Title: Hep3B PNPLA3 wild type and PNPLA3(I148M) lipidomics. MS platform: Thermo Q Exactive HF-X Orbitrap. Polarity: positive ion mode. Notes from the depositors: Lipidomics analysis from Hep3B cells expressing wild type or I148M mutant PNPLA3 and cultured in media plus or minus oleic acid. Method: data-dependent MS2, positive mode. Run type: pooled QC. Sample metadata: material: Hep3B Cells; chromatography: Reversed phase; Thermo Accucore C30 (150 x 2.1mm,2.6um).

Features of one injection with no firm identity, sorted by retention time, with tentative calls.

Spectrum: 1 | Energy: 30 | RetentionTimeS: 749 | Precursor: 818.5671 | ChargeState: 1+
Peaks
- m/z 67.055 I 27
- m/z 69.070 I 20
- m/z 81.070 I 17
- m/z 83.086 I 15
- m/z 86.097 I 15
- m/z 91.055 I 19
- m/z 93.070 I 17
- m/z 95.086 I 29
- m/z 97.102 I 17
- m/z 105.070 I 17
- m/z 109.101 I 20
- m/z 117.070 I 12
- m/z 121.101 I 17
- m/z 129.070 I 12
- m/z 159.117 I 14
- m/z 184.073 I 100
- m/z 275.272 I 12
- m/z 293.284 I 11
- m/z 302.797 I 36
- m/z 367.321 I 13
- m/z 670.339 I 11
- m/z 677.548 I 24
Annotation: Best ion formula, uncertain: C47H81NO8P+.
Fragment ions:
  367.321 C23H43O3+
  293.284 C20H37O+
  184.073 C5H15NO4P+
  159.117 C12H15+
  129.070 C10H9+
  121.101 C9H13+
  117.070 C9H9+
  109.101 C8H13+
  105.070 C8H9+
  97.102 C7H13+
  95.086 C7H11+
  93.070 C7H9+
  91.055 C7H7+
  86.097 C5H12N+
  83.086 C6H11+
  81.070 C6H9+
  69.070 C5H9+
  67.055 C5H7+

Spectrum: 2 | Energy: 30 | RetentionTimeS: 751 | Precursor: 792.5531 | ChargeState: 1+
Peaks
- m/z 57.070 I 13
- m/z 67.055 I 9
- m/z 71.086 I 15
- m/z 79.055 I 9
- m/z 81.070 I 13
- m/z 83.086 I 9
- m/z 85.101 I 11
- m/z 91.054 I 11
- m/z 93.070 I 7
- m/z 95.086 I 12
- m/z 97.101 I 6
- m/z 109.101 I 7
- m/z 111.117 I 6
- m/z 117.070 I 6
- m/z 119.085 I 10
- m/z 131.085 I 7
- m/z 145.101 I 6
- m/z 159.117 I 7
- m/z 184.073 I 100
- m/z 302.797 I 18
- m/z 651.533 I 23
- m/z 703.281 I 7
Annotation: Best ion formula, uncertain: C45H79NO8P+. Likely class: Glycerophospholipids.
Fragment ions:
  184.073 C5H15NO4P+
  159.117 C12H15+
  145.101 C11H13+
  131.085 C10H11+
  119.085 C9H11+
  117.070 C9H9+
  111.117 C8H15+
  109.101 C8H13+
  97.101 C7H13+
  95.086 C7H11+
  93.070 C7H9+
  91.054 C7H7+
  85.101 C6H13+
  83.086 C6H11+
  81.070 C6H9+
  79.055 C6H7+
  71.086 C5H11+
  67.055 C5H7+
  57.070 C4H9+

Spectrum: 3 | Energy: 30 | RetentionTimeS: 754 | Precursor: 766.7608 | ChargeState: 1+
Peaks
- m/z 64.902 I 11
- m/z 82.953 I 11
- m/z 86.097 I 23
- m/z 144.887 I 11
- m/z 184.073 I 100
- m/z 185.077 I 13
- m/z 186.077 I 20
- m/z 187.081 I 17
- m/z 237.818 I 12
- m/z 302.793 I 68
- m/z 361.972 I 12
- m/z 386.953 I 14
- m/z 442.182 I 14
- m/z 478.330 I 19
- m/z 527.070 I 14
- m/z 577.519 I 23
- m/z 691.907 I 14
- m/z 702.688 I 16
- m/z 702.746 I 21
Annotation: Precursor loses CH2O2 + H2O to 702.746.

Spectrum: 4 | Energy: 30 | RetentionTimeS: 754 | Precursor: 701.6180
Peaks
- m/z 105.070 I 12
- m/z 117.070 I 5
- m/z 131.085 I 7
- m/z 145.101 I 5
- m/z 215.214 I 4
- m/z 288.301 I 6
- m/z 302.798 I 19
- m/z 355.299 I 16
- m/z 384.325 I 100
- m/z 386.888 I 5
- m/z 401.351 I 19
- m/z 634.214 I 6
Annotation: Best ion formula, uncertain: C44H81N2O4+.

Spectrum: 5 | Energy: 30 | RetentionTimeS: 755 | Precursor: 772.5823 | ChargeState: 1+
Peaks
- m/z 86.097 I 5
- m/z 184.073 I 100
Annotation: Ion C43H83NO8P+, likely [M+H]+ of C43H82NO8P; structure open.
Fragment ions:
  184.073 C5H15NO4P+
  86.097 C5H12N+

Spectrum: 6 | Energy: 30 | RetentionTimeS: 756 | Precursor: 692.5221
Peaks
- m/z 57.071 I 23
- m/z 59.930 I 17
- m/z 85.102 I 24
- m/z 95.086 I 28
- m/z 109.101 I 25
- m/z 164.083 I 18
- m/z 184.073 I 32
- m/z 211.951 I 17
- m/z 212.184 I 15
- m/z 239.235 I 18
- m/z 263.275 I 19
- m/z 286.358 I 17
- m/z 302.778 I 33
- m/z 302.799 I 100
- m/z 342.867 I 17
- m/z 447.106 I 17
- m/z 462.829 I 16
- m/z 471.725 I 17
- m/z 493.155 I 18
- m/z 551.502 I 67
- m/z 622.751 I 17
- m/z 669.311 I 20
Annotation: Composition C37H75NO8P+; not identified further. Some main peaks are unassigned, so the spectrum may be mixed.

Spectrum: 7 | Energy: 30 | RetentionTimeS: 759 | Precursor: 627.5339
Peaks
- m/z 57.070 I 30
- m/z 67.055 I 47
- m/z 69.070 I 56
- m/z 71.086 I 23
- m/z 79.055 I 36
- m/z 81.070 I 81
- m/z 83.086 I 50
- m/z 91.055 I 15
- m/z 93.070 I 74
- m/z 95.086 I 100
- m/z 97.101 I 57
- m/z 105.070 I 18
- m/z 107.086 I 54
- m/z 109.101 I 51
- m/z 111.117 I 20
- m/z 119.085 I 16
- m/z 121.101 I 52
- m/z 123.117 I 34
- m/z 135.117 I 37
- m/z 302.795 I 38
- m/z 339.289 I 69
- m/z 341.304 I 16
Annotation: Ion C41H71O4+, likely [M+H-H2O]+ of C41H72O5; structure open.
Fragment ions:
  339.289 C21H39O3+
  135.117 C10H15+
  123.117 C9H15+
  121.101 C9H13+
  119.085 C9H11+
  111.117 C8H15+
  109.101 C8H13+
  107.086 C8H11+
  105.070 C8H9+
  97.101 C7H13+
  95.086 C7H11+
  93.070 C7H9+
  91.055 C7H7+
  83.086 C6H11+
  81.070 C6H9+
  79.055 C6H7+
  71.086 C5H11+
  69.070 C5H9+
  67.055 C5H7+
  57.070 C4H9+

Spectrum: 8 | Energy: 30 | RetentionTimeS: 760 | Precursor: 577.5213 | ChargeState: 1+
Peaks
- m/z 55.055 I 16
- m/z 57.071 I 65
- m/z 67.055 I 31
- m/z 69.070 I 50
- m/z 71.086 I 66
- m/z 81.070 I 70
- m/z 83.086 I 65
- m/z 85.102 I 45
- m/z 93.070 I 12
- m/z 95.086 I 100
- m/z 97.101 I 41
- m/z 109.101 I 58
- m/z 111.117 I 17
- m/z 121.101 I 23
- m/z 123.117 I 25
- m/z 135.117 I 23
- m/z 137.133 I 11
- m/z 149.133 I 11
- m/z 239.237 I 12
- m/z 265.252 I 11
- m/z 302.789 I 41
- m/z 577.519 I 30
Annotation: Unknown.

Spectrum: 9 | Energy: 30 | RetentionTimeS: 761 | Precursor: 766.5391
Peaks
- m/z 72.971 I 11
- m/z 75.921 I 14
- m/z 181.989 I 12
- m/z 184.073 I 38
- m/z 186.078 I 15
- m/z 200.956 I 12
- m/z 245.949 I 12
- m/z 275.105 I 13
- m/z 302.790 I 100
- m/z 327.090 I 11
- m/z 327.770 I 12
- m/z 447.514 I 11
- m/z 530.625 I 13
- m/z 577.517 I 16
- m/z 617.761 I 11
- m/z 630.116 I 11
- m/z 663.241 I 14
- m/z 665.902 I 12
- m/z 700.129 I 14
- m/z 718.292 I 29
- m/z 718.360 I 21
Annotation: Best ion formula, uncertain: C43H77NO8P+. This scan alone may not settle the call. Some main peaks are unassigned, so the spectrum may be mixed. The spectrum may be mixed.

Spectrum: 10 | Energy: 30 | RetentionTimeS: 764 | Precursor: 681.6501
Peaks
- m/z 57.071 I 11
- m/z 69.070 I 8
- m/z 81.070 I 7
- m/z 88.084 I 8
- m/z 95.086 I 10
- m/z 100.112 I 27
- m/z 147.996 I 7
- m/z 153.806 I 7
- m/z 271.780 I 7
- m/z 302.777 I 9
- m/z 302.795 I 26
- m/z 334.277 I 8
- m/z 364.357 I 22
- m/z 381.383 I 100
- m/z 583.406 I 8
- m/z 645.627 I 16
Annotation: Composition C42H85N2O4+; not identified further.

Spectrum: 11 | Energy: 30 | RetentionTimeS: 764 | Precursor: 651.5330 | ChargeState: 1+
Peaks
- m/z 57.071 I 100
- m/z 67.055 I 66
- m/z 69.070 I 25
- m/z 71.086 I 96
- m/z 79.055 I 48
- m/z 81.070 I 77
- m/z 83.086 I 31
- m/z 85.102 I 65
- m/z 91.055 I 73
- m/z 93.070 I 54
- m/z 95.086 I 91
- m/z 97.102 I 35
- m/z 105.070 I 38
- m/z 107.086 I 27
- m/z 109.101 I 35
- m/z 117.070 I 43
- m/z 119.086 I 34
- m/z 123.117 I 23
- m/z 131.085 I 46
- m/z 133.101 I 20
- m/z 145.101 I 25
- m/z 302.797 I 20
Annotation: Best ion formula, uncertain: C43H71O4+.
Fragment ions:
  145.101 C11H13+
  133.101 C10H13+
  131.085 C10H11+
  123.117 C9H15+
  119.086 C9H11+
  117.070 C9H9+
  109.101 C8H13+
  107.086 C8H11+
  105.070 C8H9+
  97.102 C7H13+
  95.086 C7H11+
  93.070 C7H9+
  91.055 C7H7+
  85.102 C6H13+
  83.086 C6H11+
  81.070 C6H9+
  79.055 C6H7+
  71.086 C5H11+
  69.070 C5H9+
  67.055 C5H7+
  57.071 C4H9+

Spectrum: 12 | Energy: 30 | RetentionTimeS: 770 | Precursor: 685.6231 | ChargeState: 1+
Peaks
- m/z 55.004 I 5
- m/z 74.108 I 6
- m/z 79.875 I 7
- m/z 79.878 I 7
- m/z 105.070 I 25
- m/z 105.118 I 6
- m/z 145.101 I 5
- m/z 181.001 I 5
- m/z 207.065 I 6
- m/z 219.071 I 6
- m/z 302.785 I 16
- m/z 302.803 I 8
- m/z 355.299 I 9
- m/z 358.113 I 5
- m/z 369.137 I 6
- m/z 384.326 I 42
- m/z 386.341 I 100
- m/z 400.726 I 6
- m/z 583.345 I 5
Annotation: No confident match or formula.

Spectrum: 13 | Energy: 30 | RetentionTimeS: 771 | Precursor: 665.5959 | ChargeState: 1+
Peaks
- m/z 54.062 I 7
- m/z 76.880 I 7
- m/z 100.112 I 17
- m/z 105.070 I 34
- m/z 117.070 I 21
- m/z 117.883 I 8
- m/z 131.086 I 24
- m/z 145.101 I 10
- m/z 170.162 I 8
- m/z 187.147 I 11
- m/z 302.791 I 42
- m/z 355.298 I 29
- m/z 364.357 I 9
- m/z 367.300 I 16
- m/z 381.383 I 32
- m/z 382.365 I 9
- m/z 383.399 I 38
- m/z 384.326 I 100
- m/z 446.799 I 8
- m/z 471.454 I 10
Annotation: No annotation.

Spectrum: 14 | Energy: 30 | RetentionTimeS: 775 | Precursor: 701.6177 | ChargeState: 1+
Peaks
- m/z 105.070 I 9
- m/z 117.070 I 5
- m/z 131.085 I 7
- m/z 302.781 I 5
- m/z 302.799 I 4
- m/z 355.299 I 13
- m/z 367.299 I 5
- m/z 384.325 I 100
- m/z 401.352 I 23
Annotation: Best ion formula, uncertain: C44H81N2O4+. Likely class: Fatty Acyls.
Chance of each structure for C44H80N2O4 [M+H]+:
  CCCCCCC(O)CCCCCCCCCCC(=O)NCc1cccc(CNC(=O)CCCCCCCCCCC(O)CCCCCC)c1 0.50
  not listed 0.50
Fragment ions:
  131.085 C10H11+
  117.070 C9H9+
  105.070 C8H9+

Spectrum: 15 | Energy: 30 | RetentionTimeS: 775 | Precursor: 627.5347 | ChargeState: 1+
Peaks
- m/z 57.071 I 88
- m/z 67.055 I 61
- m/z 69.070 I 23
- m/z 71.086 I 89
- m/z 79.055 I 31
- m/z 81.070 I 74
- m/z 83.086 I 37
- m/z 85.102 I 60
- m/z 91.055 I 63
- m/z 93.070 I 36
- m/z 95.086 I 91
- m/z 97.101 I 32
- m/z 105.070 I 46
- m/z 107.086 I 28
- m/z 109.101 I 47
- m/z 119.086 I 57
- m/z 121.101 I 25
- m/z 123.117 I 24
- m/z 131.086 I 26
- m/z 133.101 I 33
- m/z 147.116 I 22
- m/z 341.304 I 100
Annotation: Best ion formula, uncertain: C41H71O4+.
Fragment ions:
  147.116 C11H15+
  133.101 C10H13+
  131.086 C10H11+
  123.117 C9H15+
  121.101 C9H13+
  119.086 C9H11+
  109.101 C8H13+
  107.086 C8H11+
  105.070 C8H9+
  97.101 C7H13+
  95.086 C7H11+
  93.070 C7H9+
  91.055 C7H7+
  85.102 C6H13+
  83.086 C6H11+
  81.070 C6H9+
  79.055 C6H7+
  71.086 C5H11+
  69.070 C5H9+
  67.055 C5H7+
  57.071 C4H9+

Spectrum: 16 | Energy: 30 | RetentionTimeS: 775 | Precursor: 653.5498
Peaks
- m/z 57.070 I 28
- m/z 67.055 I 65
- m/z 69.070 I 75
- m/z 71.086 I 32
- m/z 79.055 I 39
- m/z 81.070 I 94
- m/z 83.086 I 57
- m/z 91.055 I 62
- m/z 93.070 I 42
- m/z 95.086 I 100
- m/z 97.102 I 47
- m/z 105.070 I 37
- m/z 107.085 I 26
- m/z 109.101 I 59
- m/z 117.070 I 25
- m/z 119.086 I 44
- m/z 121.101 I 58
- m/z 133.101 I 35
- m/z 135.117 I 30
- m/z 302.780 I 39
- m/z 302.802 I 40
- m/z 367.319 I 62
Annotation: Ion C43H73O4+, likely [M+H-H2O]+ of C43H74O5; structure open.
Fragment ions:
  135.117 C10H15+
  133.101 C10H13+
  121.101 C9H13+
  119.086 C9H11+
  117.070 C9H9+
  109.101 C8H13+
  107.085 C8H11+
  105.070 C8H9+
  97.102 C7H13+
  95.086 C7H11+
  93.070 C7H9+
  91.055 C7H7+
  83.086 C6H11+
  81.070 C6H9+
  79.055 C6H7+
  71.086 C5H11+
  69.070 C5H9+
  67.055 C5H7+
  57.070 C4H9+

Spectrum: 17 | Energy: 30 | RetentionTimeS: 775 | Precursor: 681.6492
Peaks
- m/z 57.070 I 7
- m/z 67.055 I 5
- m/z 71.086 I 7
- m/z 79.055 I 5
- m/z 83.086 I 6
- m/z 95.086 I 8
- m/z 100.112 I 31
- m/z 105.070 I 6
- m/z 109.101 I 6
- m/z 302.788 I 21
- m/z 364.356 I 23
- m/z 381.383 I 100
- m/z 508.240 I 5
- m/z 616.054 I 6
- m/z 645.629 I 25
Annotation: Composition C42H85N2O4+; not identified further.

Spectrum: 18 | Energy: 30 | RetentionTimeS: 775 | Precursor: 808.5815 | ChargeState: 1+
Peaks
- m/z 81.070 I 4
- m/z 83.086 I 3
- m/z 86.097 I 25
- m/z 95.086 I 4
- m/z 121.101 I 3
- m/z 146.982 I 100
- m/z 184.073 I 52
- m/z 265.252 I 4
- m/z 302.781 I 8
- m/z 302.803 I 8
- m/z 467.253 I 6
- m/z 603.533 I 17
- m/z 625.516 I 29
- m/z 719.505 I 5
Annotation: Best ion formula, uncertain: C44H84NNaO8P+. Likely class: Glycerophospholipids. This scan alone may not settle the call.
Fragment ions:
  603.533 C37H72NaO4+
  265.252 C18H33O+
  146.982 C2H5NaO4P+
  95.086 C7H11+
  86.097 C5H12N+

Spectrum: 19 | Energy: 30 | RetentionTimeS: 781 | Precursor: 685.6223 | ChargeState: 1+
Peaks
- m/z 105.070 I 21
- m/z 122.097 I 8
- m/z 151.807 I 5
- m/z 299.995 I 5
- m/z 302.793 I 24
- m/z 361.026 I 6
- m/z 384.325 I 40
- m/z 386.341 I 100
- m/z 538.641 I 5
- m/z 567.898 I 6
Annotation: Not annotated.

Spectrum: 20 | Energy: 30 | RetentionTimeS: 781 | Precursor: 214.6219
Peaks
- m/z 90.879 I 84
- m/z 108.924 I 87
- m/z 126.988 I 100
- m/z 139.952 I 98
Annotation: Reads as inorganic or metal-containing ion.

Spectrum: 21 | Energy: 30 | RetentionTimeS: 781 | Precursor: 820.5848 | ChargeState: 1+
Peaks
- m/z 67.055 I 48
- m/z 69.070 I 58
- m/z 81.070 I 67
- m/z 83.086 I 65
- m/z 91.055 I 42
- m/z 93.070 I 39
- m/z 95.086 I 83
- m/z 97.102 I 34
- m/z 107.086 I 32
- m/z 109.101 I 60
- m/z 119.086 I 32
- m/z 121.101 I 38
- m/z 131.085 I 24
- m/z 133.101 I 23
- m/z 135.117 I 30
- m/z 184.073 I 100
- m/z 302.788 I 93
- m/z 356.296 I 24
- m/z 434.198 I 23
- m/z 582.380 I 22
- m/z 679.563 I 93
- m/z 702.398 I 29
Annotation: Best ion formula, uncertain: C47H83NO8P+.
Fragment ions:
  356.296 C24H38NO+
  184.073 C5H15NO4P+
  135.117 C10H15+
  133.101 C10H13+
  131.085 C10H11+
  121.101 C9H13+
  119.086 C9H11+
  109.101 C8H13+
  107.086 C8H11+
  97.102 C7H13+
  95.086 C7H11+
  93.070 C7H9+
  91.055 C7H7+
  83.086 C6H11+
  81.070 C6H9+
  69.070 C5H9+
  67.055 C5H7+

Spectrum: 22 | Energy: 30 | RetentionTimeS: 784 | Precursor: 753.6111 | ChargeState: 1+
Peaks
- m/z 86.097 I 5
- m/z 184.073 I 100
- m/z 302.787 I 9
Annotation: Ranked ion formulas (unconfirmed): C40H86N2O8P+, score 0.30.
